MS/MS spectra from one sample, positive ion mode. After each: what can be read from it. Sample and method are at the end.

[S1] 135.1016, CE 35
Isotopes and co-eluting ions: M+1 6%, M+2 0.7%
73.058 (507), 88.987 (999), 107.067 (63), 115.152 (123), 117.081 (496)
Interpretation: Best ion formula, uncertain: C6H15O3+. Much of the strong signal is not assigned to this ion. Retention time: 17.9 min.

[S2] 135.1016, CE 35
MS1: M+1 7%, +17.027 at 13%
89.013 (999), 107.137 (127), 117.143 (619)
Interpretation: Best ion formula, uncertain: C6H15O3+. This scan alone may not settle the call. Much of the strong signal is not assigned to this ion. Retention time: 17.9 min.

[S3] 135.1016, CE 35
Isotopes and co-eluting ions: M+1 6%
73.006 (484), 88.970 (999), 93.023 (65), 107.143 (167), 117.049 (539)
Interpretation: Best ion formula, uncertain: C6H15O3+. Much of the strong signal is not assigned to this ion. Retention time: 18.0 min.

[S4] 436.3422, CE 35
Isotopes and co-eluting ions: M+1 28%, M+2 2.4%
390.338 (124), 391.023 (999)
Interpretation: Best ion formula, uncertain: C26H46NO4+. Much of the strong signal is not assigned to this ion. Retention time: 18.0 min.

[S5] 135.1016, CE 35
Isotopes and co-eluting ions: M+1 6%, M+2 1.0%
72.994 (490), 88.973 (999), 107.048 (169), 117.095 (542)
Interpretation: The ion is C6H15O3+. This scan alone may not settle the call. Much of the strong signal is not assigned to this ion. Retention time: 18.0 min.

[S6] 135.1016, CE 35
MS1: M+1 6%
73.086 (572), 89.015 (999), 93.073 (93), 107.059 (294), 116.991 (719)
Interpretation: Best ion formula, uncertain: C6H15O3+. Much of the strong signal is not assigned to this ion. Retention time: 18.0 min.

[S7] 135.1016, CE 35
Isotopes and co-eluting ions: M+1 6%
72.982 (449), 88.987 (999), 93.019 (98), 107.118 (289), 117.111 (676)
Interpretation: Best ion formula, uncertain: C6H15O3+. Much of the strong signal is not assigned to this ion. Retention time: 18.1 min.

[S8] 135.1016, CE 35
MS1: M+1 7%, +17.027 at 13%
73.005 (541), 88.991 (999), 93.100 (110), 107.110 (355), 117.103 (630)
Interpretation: Best ion formula, uncertain: C6H15O3+. Much of the strong signal is not assigned to this ion. Retention time: 18.1 min.

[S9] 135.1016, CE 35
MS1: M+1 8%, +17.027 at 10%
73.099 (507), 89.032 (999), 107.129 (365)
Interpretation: Best ion formula, uncertain: C6H15O3+. Much of the strong signal is not assigned to this ion. Retention time: 18.2 min.

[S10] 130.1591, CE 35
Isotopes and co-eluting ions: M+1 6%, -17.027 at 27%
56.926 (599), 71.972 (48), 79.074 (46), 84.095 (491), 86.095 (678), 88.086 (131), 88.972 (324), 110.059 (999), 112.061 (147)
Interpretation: Best ion formula, uncertain: C8H20N+. This scan alone may not settle the call. Much of the strong signal is not assigned to this ion. Retention time: 18.7 min.

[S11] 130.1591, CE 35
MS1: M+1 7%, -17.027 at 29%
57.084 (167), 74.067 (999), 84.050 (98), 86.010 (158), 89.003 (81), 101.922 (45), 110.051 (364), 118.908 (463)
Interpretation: Best ion formula, uncertain: C8H20N+. Much of the strong signal is not assigned to this ion. Retention time: 18.9 min.

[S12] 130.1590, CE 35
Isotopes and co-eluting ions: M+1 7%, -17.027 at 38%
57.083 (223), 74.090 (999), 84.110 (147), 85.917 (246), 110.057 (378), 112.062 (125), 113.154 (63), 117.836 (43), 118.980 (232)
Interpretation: Best ion formula, uncertain: C8H20N+. Much of the strong signal is not assigned to this ion. Retention time: 19.1 min.

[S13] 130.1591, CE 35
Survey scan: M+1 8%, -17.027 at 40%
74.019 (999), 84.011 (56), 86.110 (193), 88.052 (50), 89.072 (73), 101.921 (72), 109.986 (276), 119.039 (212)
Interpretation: Best ion formula, uncertain: C8H20N+. This scan alone may not settle the call. Much of the strong signal is not assigned to this ion. Retention time: 19.1 min.

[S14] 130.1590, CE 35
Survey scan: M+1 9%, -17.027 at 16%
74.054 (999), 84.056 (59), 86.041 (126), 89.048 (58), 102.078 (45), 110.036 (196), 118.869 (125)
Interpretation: Best ion formula, uncertain: C8H20N+. Much of the strong signal is not assigned to this ion. Retention time: 19.2 min.

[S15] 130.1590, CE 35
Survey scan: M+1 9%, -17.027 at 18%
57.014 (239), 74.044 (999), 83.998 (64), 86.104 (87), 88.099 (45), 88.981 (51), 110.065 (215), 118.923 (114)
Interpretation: Best ion formula, uncertain: C8H20N+. Much of the strong signal is not assigned to this ion. Retention time: 19.3 min.

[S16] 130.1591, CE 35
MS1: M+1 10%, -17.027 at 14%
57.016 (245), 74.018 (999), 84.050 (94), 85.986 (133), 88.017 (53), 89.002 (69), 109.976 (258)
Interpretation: Best ion formula, uncertain: C8H20N+. Much of the strong signal is not assigned to this ion. Retention time: 19.3 min.

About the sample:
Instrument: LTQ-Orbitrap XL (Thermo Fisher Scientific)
Sample metadata: blank injection
Project: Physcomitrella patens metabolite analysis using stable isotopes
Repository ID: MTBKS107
